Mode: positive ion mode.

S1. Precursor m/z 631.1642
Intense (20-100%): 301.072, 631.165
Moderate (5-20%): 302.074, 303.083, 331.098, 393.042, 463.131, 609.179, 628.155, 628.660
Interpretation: Ion formula probably C28H32NaO15+. Estimated probability 0.84. Elutes at 2.8 min.
Assigned peaks: 631.165 C28H32NaO15+ (precursor); 393.042 C15H14NaO11+; 301.072 C16H13O6+
Chance of each structure for C28H32O15 [M+Na]+: COc1ccc(-c2cc(=O)c3c(O)cc(OC4OC(COC5OC(C)C(O)C(O)C5O)C(O)C(O)C4O)c(O)c3o2)cc1 (0.06); COc1ccc(-c2cc(=O)c3c(O)cc(OC4OCC(O)(COC5OC(C)C(O)C(O)C5O)C(O)C4O)cc3o2)cc1O (0.04); Diosmin, COc1ccc(-c2cc(=O)c3c(O)cc(OC4OC(COC5OC(C)C(O)C(O)C5O)C(O)C(O)C4O)cc3o2)cc1O (0.03); not listed (0.87)

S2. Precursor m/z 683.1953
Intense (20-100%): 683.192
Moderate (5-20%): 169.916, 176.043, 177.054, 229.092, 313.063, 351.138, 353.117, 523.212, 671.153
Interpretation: Ion formula probably C32H36NaO15+. A better scan would help confirm this. Estimated probability 0.81. Elutes at 2.6 min.
Assigned peaks: 683.192 C32H36NaO15+ (precursor); 229.092 C7H17O8+; 177.054 C10H9O3+

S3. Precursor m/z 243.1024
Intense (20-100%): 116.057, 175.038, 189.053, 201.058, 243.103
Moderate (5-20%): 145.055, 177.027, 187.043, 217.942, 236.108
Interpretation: Ion formula probably C15H15O3+. Some main peaks are unassigned, so the spectrum may be mixed. Elutes at 2.7 min.

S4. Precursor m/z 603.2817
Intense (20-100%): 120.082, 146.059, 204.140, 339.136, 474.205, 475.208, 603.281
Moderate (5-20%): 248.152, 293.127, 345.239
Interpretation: Ion C33H39N4O7+, likely [M+H]+ of C33H38N4O7; structure open. Estimated probability 0.80. Elutes at 2.7 min.
Assigned peaks: 603.281 C33H39N4O7+ (precursor); 475.208 C29H31O6+; 204.140 C13H18NO+; 120.082 C8H10N+

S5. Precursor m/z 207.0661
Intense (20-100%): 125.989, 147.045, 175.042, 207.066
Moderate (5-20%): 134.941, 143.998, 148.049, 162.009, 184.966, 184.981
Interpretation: Ion formula probably C11H11O4+. Some main peaks are unassigned, so the spectrum may be mixed. Elutes at 3.4 min.

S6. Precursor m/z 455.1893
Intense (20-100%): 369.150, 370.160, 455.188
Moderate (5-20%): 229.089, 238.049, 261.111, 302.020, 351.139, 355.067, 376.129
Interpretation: Ion C20H32NaO10+, likely [M+Na]+ of C20H32O10; structure open. A better scan would help confirm this. Estimated probability 0.71. Elutes at 3.1 min.
Assigned peaks: 455.188 C20H32NaO10+ (precursor); 369.150 C16H26NaO8+; 351.139 C16H24NaO7+; 261.111 C13H18NaO4+

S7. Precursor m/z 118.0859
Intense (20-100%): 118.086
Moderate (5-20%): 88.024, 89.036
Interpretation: Ion formula probably C5H12NO2+. A better scan would help confirm this. Elutes at 3.3 min.

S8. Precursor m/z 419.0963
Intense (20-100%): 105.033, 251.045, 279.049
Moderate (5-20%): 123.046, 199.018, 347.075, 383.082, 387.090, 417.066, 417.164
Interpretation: Ion formula probably C20H19O10+. Some main peaks are unassigned, so the spectrum may be mixed. Elutes at 3.5 min.

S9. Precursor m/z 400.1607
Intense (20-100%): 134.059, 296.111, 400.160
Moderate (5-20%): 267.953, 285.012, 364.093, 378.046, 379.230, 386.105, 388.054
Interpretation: Formula candidates: C18H26NO9+ (score 0.32, explains 51%). Elutes at 3.7 min.

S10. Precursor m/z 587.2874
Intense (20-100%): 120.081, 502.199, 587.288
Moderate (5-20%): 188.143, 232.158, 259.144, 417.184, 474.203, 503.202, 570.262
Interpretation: Ion C33H39N4O6+, likely [M+H]+ of C33H38N4O6; structure open. Likely class: Carboxylic acids and derivatives. Estimated probability 0.87. Elutes at 3.0 min.
Assigned peaks: 587.288 C33H39N4O6+ (precursor); 570.262 C33H36N3O6+; 502.199 C28H28N3O6+; 259.144 C15H19N2O2+; 188.143 C13H18N+; 120.081 C8H10N+

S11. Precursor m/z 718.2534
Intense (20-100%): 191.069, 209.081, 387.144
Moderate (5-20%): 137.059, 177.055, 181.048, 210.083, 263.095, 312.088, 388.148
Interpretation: Formula candidates: C31H44NO18+ (score 0.35, explains 93%). Elutes at 3.2 min.

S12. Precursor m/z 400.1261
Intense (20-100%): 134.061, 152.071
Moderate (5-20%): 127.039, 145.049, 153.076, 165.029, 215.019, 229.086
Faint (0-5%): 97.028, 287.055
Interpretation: Ion C17H22NO10+, likely [M+H]+ of C17H21NO10; structure open. A better scan would help confirm this. Estimated probability 0.74. Elutes at 2.9 min.
Assigned peaks: 287.055 C15H11O6+; 229.086 C14H13O3+; 215.019 C8H7O7+; 152.071 C8H10NO2+; 145.049 C6H9O4+; 134.061 C8H8NO+; 127.039 C6H7O3+; 97.028 C5H5O2+

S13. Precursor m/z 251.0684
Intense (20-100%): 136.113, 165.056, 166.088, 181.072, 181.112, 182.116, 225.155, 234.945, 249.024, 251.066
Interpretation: The ion is C14H12NaO3+. Another ion of the same compound would help confirm this. Elutes at 2.9 min.

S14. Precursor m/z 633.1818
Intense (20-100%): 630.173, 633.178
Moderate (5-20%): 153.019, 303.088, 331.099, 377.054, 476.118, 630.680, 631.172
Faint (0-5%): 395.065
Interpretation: The ion is C28H34NaO15+. Estimated probability 1.00. Elutes at 2.8 min.
Assigned peaks: 303.088 C16H15O6+; 153.019 C7H5O4+

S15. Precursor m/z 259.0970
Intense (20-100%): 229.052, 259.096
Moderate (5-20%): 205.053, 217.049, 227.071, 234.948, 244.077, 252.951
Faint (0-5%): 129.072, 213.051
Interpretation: The ion is C15H15O4+. Elutes at 3.1 min.

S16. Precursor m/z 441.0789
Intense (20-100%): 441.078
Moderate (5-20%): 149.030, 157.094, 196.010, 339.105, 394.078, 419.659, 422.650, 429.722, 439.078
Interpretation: The ion is C20H18NaO10+. Another ion of the same compound would help confirm this. Some main peaks are unassigned, so the spectrum may be mixed. Elutes at 3.5 min.

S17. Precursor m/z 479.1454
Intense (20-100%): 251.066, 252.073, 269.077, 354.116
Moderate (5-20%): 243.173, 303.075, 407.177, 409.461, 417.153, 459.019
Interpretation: The ion is C28H24NaO6+. A better scan would help confirm this. Elutes at 3.7 min.

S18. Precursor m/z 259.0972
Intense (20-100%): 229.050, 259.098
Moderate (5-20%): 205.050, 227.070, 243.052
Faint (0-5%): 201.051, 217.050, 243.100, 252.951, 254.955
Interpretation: Ion formula probably C15H15O4+. Estimated probability 0.89. Elutes at 3.7 min.
Assigned peaks: 259.098 C15H15O4+ (precursor); 229.050 C13H9O4+; 227.070 C14H11O3+; 217.050 C12H9O4+; 205.050 C11H9O4+
Chance of each structure for C15H14O4 [M+H]+: 5-Methoxyseselin, COc1cc2c(c3oc(=O)ccc13)C=CC(C)(C)O2 (0.16); 4-methoxy-8,8-dimethylpyrano[2,3-f]chromen-2-one, COc1cc(=O)oc2c3c(ccc12)OC(C)(C)C=C3 (0.05); Xanthoxyletin, COc1c2c(cc3oc(=O)ccc13)OC(C)(C)C=C2 (0.04); not listed (0.75)

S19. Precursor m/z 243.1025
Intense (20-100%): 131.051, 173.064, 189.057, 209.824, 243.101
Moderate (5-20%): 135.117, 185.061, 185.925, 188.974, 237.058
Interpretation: The ion is C15H15O3+. A better scan would help confirm this. Some main peaks are unassigned, so the spectrum may be mixed. Elutes at 3.2 min.

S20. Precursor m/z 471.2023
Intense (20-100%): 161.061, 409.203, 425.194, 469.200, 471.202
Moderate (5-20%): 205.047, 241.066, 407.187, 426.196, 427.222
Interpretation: [M+H]+ of C26H30O8; best candidate, uncertain: Limonin, CC1(C)OC2CC(=O)OCC23C1CC(=O)C1(C)C3CCC2(C)C(c3ccoc3)OC(=O)C3OC321. Estimated probability 0.57. Elutes at 2.6 min.
Assigned peaks: 425.194 C25H29O6+; 409.203 C25H29O5+; 407.187 C25H27O5+; 161.061 C10H9O2+
Chance of each structure for C26H30O8 [M+H]+: Limonin, CC1(C)OC2CC(=O)OCC23C1CC(=O)C1(C)C3CCC2(C)C(c3ccoc3)OC(=O)C3OC321 (0.57); CC1(C)OC2CC(=O)OCC23C1CC(=O)C1(C)C3CCC2(C)C(c3ccco3)OC(=O)C3OC321 (0.12); CC(C)(O)C1CC(=O)C2(C)C3C(CC4(C)C(c5ccoc5)OC(=O)C5OC542)OC(=O)C=CC13C (0.05); CC1(O)CC2CC(=O)OCC23C1CC(=O)C1(C)C3CCC2(C)C(c3ccoc3)OC(=O)C3OC321 (0.05); CC1(C)OC2CCC(=O)OC23C1CC(=O)C1(C)C3CCC2(C)C(c3ccoc3)OC(=O)C3OC321 (0.04); not listed (0.17)

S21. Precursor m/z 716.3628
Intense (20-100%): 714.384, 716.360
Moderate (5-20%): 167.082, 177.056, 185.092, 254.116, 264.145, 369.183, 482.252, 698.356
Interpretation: Mass differences fit H2O to 698.356. Elutes at 3.6 min.

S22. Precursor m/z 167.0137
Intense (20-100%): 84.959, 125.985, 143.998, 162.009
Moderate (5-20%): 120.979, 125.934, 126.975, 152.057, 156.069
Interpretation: Reads as manganese adduct ion (MnC6H10NO+). Estimated probability 0.63. Elutes at 3.6 min.

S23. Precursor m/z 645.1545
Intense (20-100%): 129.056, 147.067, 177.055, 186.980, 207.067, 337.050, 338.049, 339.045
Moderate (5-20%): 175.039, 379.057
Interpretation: Ion C28H34ClO15+, likely [M+H]+ of C28H33ClO15; structure open. A better scan would help confirm this. Estimated probability 0.88. Elutes at 3.0 min.
Assigned peaks: 379.057 C18H16ClO7+; 207.067 C11H11O4+; 186.980 C7H4ClO4+; 177.055 C10H9O3+; 175.039 C10H7O3+; 147.067 C6H11O4+

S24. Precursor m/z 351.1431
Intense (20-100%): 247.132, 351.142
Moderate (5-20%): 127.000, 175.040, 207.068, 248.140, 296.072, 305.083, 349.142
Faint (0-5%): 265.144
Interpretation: Ion formula probably C16H24NaO7+. A better scan would help confirm this. Estimated probability 0.79. Elutes at 2.6 min.
Assigned peaks: 351.142 C16H24NaO7+ (precursor); 265.144 C15H21O4+; 175.040 C10H7O3+; 127.000 C3H4NaO4+

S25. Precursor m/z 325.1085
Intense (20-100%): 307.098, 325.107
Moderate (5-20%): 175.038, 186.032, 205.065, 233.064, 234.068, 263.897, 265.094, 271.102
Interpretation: The ion is C19H17O5+. A better scan would help confirm this. Elutes at 3.5 min.

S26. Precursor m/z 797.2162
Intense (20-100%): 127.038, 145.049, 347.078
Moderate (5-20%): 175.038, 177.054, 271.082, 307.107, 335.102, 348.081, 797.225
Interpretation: Ion formula probably C35H41O21+. Estimated probability 0.58. Elutes at 3.4 min.
Assigned peaks: 347.078 C17H15O8+; 271.082 C12H15O7+; 177.054 C10H9O3+; 175.038 C10H7O3+; 145.049 C6H9O4+; 127.038 C6H7O3+

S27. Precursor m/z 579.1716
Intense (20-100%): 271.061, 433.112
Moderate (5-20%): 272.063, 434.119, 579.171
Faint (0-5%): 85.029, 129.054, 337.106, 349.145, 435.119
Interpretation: Tentatively Isorhoifolin, CC1OC(OCC2OC(Oc3cc(O)c4c(=O)cc(-c5ccc(O)cc5)oc4c3)C(O)C(O)C2O)C(O)C(O)C1O or a related isomer (C27H30O14, [M+H]+). Estimated probability 0.67. Elutes at 2.7 min.
Assigned peaks: 579.171 C27H31O14+ (precursor); 433.112 C21H21O10+; 271.061 C15H11O5+
Chance of each structure for C27H30O14 [M+H]+: Isorhoifolin, CC1OC(OCC2OC(Oc3cc(O)c4c(=O)cc(-c5ccc(O)cc5)oc4c3)C(O)C(O)C2O)C(O)C(O)C1O (0.67); not listed (0.33)

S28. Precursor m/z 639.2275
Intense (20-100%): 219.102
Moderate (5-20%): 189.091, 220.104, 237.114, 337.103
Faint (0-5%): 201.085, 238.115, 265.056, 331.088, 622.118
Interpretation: Ion formula probably C30H39O15+. Estimated probability 0.84. Elutes at 2.9 min.
Assigned peaks: 237.114 C13H17O4+; 219.102 C13H15O3+; 189.091 C12H13O2+

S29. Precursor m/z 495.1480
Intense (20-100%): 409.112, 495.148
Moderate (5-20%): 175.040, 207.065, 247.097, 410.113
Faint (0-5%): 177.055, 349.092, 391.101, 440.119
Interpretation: [M+Na]+ of C21H28O12; probably COc1cc(C=CC(=O)OCC2OC(OC(C)(C)C(=O)O)C(O)C(O)C2O)cc(OC)c1O or a near isomer. Likely class: Cinnamic acids and derivatives. Estimated probability 0.72. Elutes at 2.8 min.
Assigned peaks: 495.148 C21H28NaO12+ (precursor); 247.097 C14H15O4+; 207.065 C11H11O4+; 177.055 C10H9O3+; 175.040 C10H7O3+
Chance of each structure for C21H28O12 [M+Na]+: COc1cc(C=CC(=O)OCC2OC(OC(C)(C)C(=O)O)C(O)C(O)C2O)cc(OC)c1O (0.72); not listed (0.28)

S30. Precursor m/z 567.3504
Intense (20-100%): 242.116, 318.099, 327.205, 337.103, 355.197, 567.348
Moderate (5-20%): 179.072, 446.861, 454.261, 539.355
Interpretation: Ion formula probably C27H47N6O7+. A better scan would help confirm this. Estimated probability 0.73. Elutes at 3.7 min.
Assigned peaks: 567.348 C27H47N6O7+ (precursor); 539.355 C26H47N6O6+; 337.103 C15H17N2O7+; 179.072 C10H11O3+
Chance of each structure for C27H46N6O7 [M+H]+: Cyclo(glycylleucylvalylleucylprolylseryl), CC(C)CC1N=C(O)C(C(C)C)N=C(O)C(CC(C)C)N=C(O)CN=C(O)C(CO)N=C(O)C2CCCN2C1=O (0.24); not listed (0.76)

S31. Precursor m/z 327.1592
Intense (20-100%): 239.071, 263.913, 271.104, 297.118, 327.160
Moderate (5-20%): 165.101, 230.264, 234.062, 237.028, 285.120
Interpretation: Ion formula probably C20H23O4+. Some main peaks are unassigned, so the spectrum may be mixed. Elutes at 3.3 min.

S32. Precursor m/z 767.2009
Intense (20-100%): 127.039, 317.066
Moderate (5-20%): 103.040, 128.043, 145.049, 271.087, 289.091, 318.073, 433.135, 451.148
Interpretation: Ion formula probably C34H39O20+. Estimated probability 0.67. Elutes at 3.3 min.
Assigned peaks: 451.148 C18H27O13+; 433.135 C18H25O12+; 317.066 C16H13O7+; 289.091 C12H17O8+; 145.049 C6H9O4+; 127.039 C6H7O3+; 103.040 C4H7O3+

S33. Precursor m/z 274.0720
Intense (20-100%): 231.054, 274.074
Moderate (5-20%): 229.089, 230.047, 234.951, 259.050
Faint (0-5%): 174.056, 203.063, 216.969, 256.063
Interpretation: The ion is C14H12NO5+. A better scan would help confirm this. Elutes at 3.5 min.

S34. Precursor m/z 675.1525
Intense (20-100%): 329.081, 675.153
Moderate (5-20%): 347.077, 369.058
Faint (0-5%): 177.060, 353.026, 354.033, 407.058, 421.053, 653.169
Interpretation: Tentatively COc1cc(-c2oc3c(OC)c(O)cc(O)c3c(=O)c2OC2OC(COC(=O)CC(C)(O)CC(=O)O)C(O)C(O)C2O)ccc1O or a related isomer (C29H32O17, [M+Na]+). Estimated probability 0.51. Elutes at 3.0 min.
Assigned peaks: 675.153 C29H32NaO17+ (precursor); 421.053 C20H14NaO9+; 347.077 C17H15O8+
Chance of each structure for C29H32O17 [M+Na]+: COc1cc(-c2oc3c(OC)c(O)cc(O)c3c(=O)c2OC2OC(COC(=O)CC(C)(O)CC(=O)O)C(O)C(O)C2O)ccc1O (0.35); not listed (0.65)

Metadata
Species: Citrus sinensis
MS platform: maXis 4G
Preparation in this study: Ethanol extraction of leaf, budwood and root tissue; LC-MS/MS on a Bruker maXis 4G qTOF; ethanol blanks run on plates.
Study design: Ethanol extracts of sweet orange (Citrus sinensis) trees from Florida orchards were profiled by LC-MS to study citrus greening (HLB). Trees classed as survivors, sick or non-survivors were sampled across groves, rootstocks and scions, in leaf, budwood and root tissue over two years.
Setting: orchard grove
Material: Budwood
Strain: Hamlin scion
Extract: ethanol
Genotype: rootstock Swingle
Disease rating: 1
Project: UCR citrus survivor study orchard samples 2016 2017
